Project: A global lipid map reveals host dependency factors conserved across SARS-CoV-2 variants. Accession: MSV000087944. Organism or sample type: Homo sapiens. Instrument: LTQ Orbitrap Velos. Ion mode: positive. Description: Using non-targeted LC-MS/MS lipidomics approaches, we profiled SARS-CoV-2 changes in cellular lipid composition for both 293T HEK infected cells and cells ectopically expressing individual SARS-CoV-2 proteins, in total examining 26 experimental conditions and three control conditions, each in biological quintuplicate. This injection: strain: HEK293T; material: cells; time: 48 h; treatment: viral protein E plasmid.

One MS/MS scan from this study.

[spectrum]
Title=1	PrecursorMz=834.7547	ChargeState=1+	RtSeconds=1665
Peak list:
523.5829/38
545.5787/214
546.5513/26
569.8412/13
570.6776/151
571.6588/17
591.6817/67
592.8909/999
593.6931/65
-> Best ion formula, uncertain: C52H100NO6+. A better scan would help confirm this. Some main peaks are unassigned, so the spectrum may be mixed.
